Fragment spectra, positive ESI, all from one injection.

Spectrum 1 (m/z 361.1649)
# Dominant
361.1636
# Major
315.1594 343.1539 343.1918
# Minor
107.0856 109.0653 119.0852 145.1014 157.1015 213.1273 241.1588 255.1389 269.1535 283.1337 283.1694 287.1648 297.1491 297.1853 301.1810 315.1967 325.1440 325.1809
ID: Likely formula C20H24O6 ([M+H]+, ion C20H25O6+). (p = 0.87). Retention time: 7.7 min.
Peak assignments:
m/z 361.1636 precursor
m/z 343.1539 C20H23O5+
m/z 325.1440 C20H21O4+
m/z 315.1594 C19H23O4+
m/z 297.1491 C19H21O3+
m/z 287.1648 C18H23O3+
m/z 283.1694 C19H23O2+
m/z 283.1337 C18H19O3+
m/z 269.1535 C18H21O2+
m/z 255.1389 C17H19O2+
m/z 241.1588 C17H21O+
m/z 213.1273 C15H17O+
m/z 157.1015 C12H13+
m/z 145.1014 C11H13+
m/z 119.0852 C9H11+
m/z 109.0653 C7H9O+
m/z 107.0856 C8H11+

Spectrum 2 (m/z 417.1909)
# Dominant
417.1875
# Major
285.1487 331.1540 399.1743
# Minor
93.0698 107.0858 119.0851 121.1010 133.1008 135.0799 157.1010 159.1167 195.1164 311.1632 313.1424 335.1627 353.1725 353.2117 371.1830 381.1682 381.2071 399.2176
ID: Mass differences fit C5H8O4 to 285.1487. By mass alone: 159.1167 C12H15+, 157.1010 C12H13+, 121.1010 C9H13+, 107.0858 C8H11+, 93.0698 C7H9+. Retention time: 8.0 min.

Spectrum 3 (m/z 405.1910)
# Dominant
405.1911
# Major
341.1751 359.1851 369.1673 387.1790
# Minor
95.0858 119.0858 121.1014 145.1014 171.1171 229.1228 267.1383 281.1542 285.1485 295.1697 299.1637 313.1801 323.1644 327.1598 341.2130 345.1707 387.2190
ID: Likely formula C22H28O7 ([M+H]+, ion C22H29O7+). (p = 0.81). Retention time: 7.6 min.
Peak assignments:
m/z 405.1911 precursor
m/z 359.1851 C21H27O5+
m/z 345.1707 C20H25O5+
m/z 341.1751 C21H25O4+
m/z 327.1598 C20H23O4+
m/z 323.1644 C21H23O3+
m/z 313.1801 C20H25O3+
m/z 299.1637 C19H23O3+
m/z 295.1697 C20H23O2+
m/z 285.1485 C18H21O3+
m/z 281.1542 C19H21O2+
m/z 267.1383 C18H19O2+
m/z 229.1228 C15H17O2+
m/z 171.1171 C13H15+
m/z 145.1014 C11H13+
m/z 121.1014 C9H13+
m/z 119.0858 C9H11+
m/z 95.0858 C7H11+

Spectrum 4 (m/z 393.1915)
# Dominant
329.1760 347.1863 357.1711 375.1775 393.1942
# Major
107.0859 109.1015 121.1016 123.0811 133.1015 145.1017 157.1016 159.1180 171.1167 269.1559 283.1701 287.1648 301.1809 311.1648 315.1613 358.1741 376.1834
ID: Likely formula C21H28O7 ([M+H]+, ion C21H29O7+). (p = 0.85). Retention time: 7.8 min.
Peak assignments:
m/z 393.1942 precursor
m/z 357.1711 C21H25O5+
m/z 347.1863 C20H27O5+
m/z 329.1760 C20H25O4+
m/z 311.1648 C20H23O3+
m/z 301.1809 C19H25O3+
m/z 287.1648 C18H23O3+
m/z 283.1701 C19H23O2+
m/z 171.1167 C13H15+
m/z 159.1180 C12H15+
m/z 157.1016 C12H13+
m/z 145.1017 C11H13+
m/z 133.1015 C10H13+
m/z 123.0811 C8H11O+
m/z 121.1016 C9H13+
m/z 109.1015 C8H13+
m/z 107.0859 C8H11+

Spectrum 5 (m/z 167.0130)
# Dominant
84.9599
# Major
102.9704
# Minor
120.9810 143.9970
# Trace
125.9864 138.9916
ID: Likely inorganic or metal-containing ion. (p = 0.80). Retention time: 7.6 min.

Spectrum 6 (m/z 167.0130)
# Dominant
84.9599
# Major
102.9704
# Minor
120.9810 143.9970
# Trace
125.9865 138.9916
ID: Likely inorganic or metal-containing ion. (p = 0.80). Retention time: 8.0 min.

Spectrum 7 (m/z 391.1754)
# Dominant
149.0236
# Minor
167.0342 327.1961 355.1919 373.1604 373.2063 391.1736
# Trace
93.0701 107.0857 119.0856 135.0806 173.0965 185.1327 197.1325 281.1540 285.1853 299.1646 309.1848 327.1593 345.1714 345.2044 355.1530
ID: Likely formula C21H26O7 ([M+H]+, ion C21H27O7+). (p = 0.81). Retention time: 7.5 min.
Peak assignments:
m/z 391.1736 precursor
m/z 167.0342 C8H7O4+
m/z 149.0236 C8H5O3+

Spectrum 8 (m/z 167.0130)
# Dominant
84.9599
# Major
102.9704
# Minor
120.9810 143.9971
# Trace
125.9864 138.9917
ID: Likely inorganic or metal-containing ion. (p = 0.80). Retention time: 7.8 min.

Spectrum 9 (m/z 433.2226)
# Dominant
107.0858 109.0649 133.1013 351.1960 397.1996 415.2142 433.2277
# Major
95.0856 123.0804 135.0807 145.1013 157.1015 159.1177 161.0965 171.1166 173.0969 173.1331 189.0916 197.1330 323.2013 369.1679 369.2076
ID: Likely formula C24H32O7 ([M+H]+, ion C24H33O7+). (p = 0.83). Retention time: 8.0 min.
Candidates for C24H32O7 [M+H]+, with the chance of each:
0.06 Funiculolide D, CC(C)C1C(O)CC2(C)OC3=CC(=O)C4C(=O)OCC4C3(C)CC2C12CCC(=O)C2O
0.05 Atranone T, CC1=CCC2=C(C(C)C)C(O)C(=O)OC2(C)CCC(C)=C2OC(=O)C3C2C1OC3(C)O
0.04 Chrolactomycin, C=C1C(=O)C2(OC)C(=O)OC34CC(C)C(C(=O)O)=CC3CCCC(C)CC(C)C1OC24
0.85 something else
Peak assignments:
m/z 433.2277 precursor
m/z 369.2076 C23H29O4+
m/z 351.1960 C23H27O3+
m/z 323.2013 C22H27O2+
m/z 197.1330 C15H17+
m/z 189.0916 C12H13O2+
m/z 173.1331 C13H17+
m/z 173.0969 C12H13O+
m/z 171.1166 C13H15+
m/z 161.0965 C11H13O+
m/z 159.1177 C12H15+
m/z 157.1015 C12H13+
m/z 145.1013 C11H13+
m/z 135.0807 C9H11O+
m/z 133.1013 C10H13+
m/z 123.0804 C8H11O+
m/z 109.0649 C7H9O+
m/z 107.0858 C8H11+
m/z 95.0856 C7H11+

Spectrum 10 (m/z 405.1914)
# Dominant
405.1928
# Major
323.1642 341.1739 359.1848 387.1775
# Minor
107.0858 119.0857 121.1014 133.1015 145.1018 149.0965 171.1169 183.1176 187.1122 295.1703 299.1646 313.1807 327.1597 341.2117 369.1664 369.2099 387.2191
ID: Likely formula C22H28O7 ([M+H]+, ion C22H29O7+). (p = 0.86). Retention time: 7.8 min.
Peak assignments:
m/z 405.1928 precursor
m/z 359.1848 C21H27O5+
m/z 327.1597 C20H23O4+
m/z 323.1642 C21H23O3+
m/z 313.1807 C20H25O3+
m/z 299.1646 C19H23O3+
m/z 295.1703 C20H23O2+
m/z 187.1122 C13H15O+
m/z 183.1176 C14H15+
m/z 171.1169 C13H15+
m/z 149.0965 C10H13O+
m/z 145.1018 C11H13+
m/z 133.1015 C10H13+
m/z 121.1014 C9H13+
m/z 119.0857 C9H11+
m/z 107.0858 C8H11+

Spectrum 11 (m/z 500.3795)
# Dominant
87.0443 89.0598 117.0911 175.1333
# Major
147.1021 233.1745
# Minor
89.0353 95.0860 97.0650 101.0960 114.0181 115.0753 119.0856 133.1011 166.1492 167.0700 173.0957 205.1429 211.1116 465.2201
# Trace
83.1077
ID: [M+NH4]+ of C24H50O9; a weak lead is PPG (8), CC(O)COC(C)COC(C)COC(C)COC(C)COC(C)COC(C)COC(C)CO or something close to it. A better scan would help confirm this. (p = 0.69). Retention time: 7.9 min.
Candidates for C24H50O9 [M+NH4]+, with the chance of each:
0.31 PPG (8), CC(O)COC(C)COC(C)COC(C)COC(C)COC(C)COC(C)COC(C)CO
0.69 something else
Peak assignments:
m/z 233.1745 C12H25O4+
m/z 211.1116 C15H15O+
m/z 205.1429 C10H21O4+
m/z 175.1333 C9H19O3+
m/z 173.0957 C12H13O+
m/z 167.0700 C9H11O3+
m/z 147.1021 C7H15O3+
m/z 133.1011 C10H13+
m/z 119.0856 C9H11+
m/z 117.0911 C6H13O2+
m/z 115.0753 C6H11O2+
m/z 101.0960 C6H13O+
m/z 97.0650 C6H9O+
m/z 95.0860 C7H11+
m/z 89.0598 C4H9O2+
m/z 87.0443 C4H7O2+

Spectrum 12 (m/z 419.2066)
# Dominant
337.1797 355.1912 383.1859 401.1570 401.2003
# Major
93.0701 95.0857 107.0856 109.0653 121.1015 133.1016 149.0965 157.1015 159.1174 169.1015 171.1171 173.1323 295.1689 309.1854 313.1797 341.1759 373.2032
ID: Likely formula C23H30O7 ([M+H]+, ion C23H31O7+). (p = 0.73). Retention time: 7.5 min.
Peak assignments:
m/z 383.1859 C23H27O5+
m/z 355.1912 C22H27O4+
m/z 341.1759 C21H25O4+
m/z 337.1797 C22H25O3+
m/z 313.1797 C20H25O3+
m/z 309.1854 C21H25O2+
m/z 295.1689 C20H23O2+
m/z 173.1323 C13H17+
m/z 171.1171 C13H15+
m/z 169.1015 C13H13+
m/z 159.1174 C12H15+
m/z 157.1015 C12H13+
m/z 149.0965 C10H13O+
m/z 133.1016 C10H13+
m/z 121.1015 C9H13+
m/z 109.0653 C7H9O+
m/z 107.0856 C8H11+
m/z 95.0857 C7H11+
m/z 93.0701 C7H9+

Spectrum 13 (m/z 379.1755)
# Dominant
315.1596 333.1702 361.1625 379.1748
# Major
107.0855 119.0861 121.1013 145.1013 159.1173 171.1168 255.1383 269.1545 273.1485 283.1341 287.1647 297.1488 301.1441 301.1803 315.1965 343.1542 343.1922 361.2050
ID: Likely formula C20H26O7 ([M+H]+, ion C20H27O7+). (p = 0.88). Retention time: 7.5 min.
Peak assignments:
m/z 379.1748 precursor
m/z 343.1542 C20H23O5+
m/z 333.1702 C19H25O5+
m/z 315.1596 C19H23O4+
m/z 301.1803 C19H25O3+
m/z 301.1441 C18H21O4+
m/z 297.1488 C19H21O3+
m/z 287.1647 C18H23O3+
m/z 283.1341 C18H19O3+
m/z 273.1485 C17H21O3+
m/z 269.1545 C18H21O2+
m/z 255.1383 C17H19O2+
m/z 171.1168 C13H15+
m/z 159.1173 C12H15+
m/z 145.1013 C11H13+
m/z 121.1013 C9H13+
m/z 119.0861 C9H11+
m/z 107.0855 C8H11+

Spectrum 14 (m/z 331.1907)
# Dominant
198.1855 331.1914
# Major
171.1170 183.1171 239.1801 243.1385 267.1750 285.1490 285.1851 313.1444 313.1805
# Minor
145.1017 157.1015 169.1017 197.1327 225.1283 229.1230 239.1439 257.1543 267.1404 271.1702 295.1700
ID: Composition C20H27O4+; not identified further. (p = 1.00). Retention time: 7.6 min.
Peak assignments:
m/z 331.1914 precursor
m/z 313.1805 C20H25O3+
m/z 295.1700 C20H23O2+
m/z 285.1851 C19H25O2+
m/z 285.1490 C18H21O3+
m/z 271.1702 C18H23O2+
m/z 267.1750 C19H23O+
m/z 257.1543 C17H21O2+
m/z 243.1385 C16H19O2+
m/z 239.1801 C18H23+
m/z 239.1439 C17H19O+
m/z 229.1230 C15H17O2+
m/z 225.1283 C16H17O+
m/z 197.1327 C15H17+
m/z 183.1171 C14H15+
m/z 171.1170 C13H15+
m/z 169.1017 C13H13+
m/z 157.1015 C12H13+
m/z 145.1017 C11H13+

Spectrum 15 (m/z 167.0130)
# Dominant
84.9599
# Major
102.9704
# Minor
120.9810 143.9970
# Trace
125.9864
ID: Likely inorganic or metal-containing ion. (p = 0.80). Retention time: 7.9 min.

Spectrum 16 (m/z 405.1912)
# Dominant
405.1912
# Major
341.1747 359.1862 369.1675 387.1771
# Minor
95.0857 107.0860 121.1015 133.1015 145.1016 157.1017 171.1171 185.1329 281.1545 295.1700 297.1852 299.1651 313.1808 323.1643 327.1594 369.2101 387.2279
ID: Likely formula C22H28O7 ([M+H]+, ion C22H29O7+). (p = 0.87). Retention time: 7.7 min.
Peak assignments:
m/z 405.1912 precursor
m/z 359.1862 C21H27O5+
m/z 341.1747 C21H25O4+
m/z 327.1594 C20H23O4+
m/z 323.1643 C21H23O3+
m/z 313.1808 C20H25O3+
m/z 299.1651 C19H23O3+
m/z 297.1852 C20H25O2+
m/z 295.1700 C20H23O2+
m/z 281.1545 C19H21O2+
m/z 185.1329 C14H17+
m/z 171.1171 C13H15+
m/z 157.1017 C12H13+
m/z 145.1016 C11H13+
m/z 133.1015 C10H13+
m/z 121.1015 C9H13+
m/z 107.0860 C8H11+
m/z 95.0857 C7H11+

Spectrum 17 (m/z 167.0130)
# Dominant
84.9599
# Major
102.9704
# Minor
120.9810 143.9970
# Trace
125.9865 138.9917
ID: Likely inorganic or metal-containing ion. (p = 0.80). Retention time: 7.7 min.

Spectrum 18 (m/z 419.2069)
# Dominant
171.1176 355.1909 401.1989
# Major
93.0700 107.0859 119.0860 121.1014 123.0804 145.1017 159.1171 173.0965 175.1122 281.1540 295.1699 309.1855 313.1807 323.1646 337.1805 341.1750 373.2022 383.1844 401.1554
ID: Mass differences fit CH2O2 to 373.2022, CH2O2 + H2O to 355.1909. By mass alone: 159.1171 C12H15+, 145.1017 C11H13+, 123.0804 C8H11O+, 121.1014 C9H13+, 119.0860 C9H11+, 107.0859 C8H11+, 93.0700 C7H9+. Retention time: 7.7 min.

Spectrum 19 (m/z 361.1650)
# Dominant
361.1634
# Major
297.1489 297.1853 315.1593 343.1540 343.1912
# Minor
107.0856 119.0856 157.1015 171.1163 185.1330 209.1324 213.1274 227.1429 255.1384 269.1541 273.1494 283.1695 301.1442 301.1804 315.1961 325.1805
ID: Likely formula C20H24O6 ([M+H]+, ion C20H25O6+). (p = 0.85). Retention time: 7.8 min.
Peak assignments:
m/z 361.1634 precursor
m/z 343.1540 C20H23O5+
m/z 315.1593 C19H23O4+
m/z 301.1442 C18H21O4+
m/z 297.1489 C19H21O3+
m/z 283.1695 C19H23O2+
m/z 273.1494 C17H21O3+
m/z 269.1541 C18H21O2+
m/z 255.1384 C17H19O2+
m/z 227.1429 C16H19O+
m/z 213.1274 C15H17O+
m/z 209.1324 C16H17+
m/z 185.1330 C14H17+
m/z 171.1163 C13H15+
m/z 157.1015 C12H13+
m/z 119.0856 C9H11+
m/z 107.0856 C8H11+

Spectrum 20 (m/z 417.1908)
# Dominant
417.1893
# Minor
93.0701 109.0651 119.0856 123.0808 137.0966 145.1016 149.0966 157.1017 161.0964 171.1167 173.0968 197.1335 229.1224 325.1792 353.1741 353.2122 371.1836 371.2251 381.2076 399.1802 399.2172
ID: Composition C23H29O7+; not identified further. (p = 0.95). Retention time: 7.8 min.
Peak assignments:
m/z 417.1893 precursor
m/z 399.1802 C23H27O6+
m/z 353.1741 C22H25O4+
m/z 325.1792 C21H25O3+
m/z 229.1224 C15H17O2+
m/z 197.1335 C15H17+
m/z 173.0968 C12H13O+
m/z 171.1167 C13H15+
m/z 161.0964 C11H13O+
m/z 157.1017 C12H13+
m/z 149.0966 C10H13O+
m/z 145.1016 C11H13+
m/z 137.0966 C9H13O+
m/z 123.0808 C8H11O+
m/z 119.0856 C9H11+
m/z 109.0651 C7H9O+
m/z 93.0701 C7H9+

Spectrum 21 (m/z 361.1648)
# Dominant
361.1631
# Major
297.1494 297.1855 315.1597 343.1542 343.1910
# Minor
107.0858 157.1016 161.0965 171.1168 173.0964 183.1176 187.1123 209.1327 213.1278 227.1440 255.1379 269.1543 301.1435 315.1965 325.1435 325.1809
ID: Likely formula C20H24O6 ([M+H]+, ion C20H25O6+). (p = 0.86). Retention time: 7.6 min.
Peak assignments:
m/z 361.1631 precursor
m/z 343.1542 C20H23O5+
m/z 325.1435 C20H21O4+
m/z 315.1597 C19H23O4+
m/z 301.1435 C18H21O4+
m/z 297.1494 C19H21O3+
m/z 269.1543 C18H21O2+
m/z 255.1379 C17H19O2+
m/z 227.1440 C16H19O+
m/z 213.1278 C15H17O+
m/z 209.1327 C16H17+
m/z 187.1123 C13H15O+
m/z 183.1176 C14H15+
m/z 173.0964 C12H13O+
m/z 171.1168 C13H15+
m/z 161.0965 C11H13O+
m/z 157.1016 C12H13+
m/z 107.0858 C8H11+

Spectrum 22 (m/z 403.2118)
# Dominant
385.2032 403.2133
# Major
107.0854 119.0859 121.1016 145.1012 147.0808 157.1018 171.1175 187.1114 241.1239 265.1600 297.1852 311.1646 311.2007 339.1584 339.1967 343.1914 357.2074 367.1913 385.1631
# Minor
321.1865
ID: Composition C23H31O6+; not identified further. (p = 0.99). Retention time: 7.9 min.
Peak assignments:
m/z 403.2133 precursor
m/z 367.1913 C23H27O4+
m/z 357.2074 C22H29O4+
m/z 343.1914 C21H27O4+
m/z 339.1967 C22H27O3+
m/z 311.2007 C21H27O2+
m/z 311.1646 C20H23O3+
m/z 297.1852 C20H25O2+
m/z 265.1600 C19H21O+
m/z 187.1114 C13H15O+
m/z 171.1175 C13H15+
m/z 157.1018 C12H13+
m/z 147.0808 C10H11O+
m/z 145.1012 C11H13+
m/z 121.1016 C9H13+
m/z 119.0859 C9H11+
m/z 107.0854 C8H11+

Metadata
Source given for the study: environmental samples
Instrument: Q Exactive
Study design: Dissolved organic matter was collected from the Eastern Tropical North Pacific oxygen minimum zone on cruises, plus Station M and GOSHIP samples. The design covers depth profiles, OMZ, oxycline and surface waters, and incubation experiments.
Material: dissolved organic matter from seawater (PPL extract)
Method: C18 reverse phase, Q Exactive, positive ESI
Extract: solid phase extraction (PPL), methanol
Data set: Lab ETNP 2017 and 2018
